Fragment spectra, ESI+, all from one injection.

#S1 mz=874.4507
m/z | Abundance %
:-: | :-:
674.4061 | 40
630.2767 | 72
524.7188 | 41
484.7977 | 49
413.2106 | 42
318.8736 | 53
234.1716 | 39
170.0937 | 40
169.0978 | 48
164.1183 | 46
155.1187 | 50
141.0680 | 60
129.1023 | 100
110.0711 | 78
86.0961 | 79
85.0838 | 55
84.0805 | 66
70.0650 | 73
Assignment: By mass alone: 164.1183 C9H14N3+, 129.1023 C6H13N2O+, 110.0711 C5H8N3+, 86.0961 C5H12N+, 84.0805 C5H10N+, 70.0650 C4H8N+.

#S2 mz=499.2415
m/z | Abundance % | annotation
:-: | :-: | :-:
499.2406 | 10 | C32H36O3P+ precursor
443.1773 | 55 | C28H28O3P+ (loss of C4H8)
387.1149 | 100 | C24H20O3P+
367.1456 | 5 | C22H24O3P+
349.1349 | 9 | 
311.0823 | 4 | C18H16O3P+
293.0719 | 10 | 
57.0698 | 20 | C4H9+
Assignment: Ion formula probably C32H36O3P+. Estimated probability 0.73.

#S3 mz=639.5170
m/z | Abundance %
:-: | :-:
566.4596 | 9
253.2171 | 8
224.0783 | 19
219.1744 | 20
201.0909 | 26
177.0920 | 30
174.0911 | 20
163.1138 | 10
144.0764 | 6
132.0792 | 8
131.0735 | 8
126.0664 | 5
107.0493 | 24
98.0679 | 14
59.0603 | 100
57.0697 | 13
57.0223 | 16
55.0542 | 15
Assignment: By mass alone: 144.0764 C5H10N3O2+, 107.0493 C7H7O+, 59.0603 C2H7N2+, 57.0697 C4H9+, 55.0542 C4H7+.
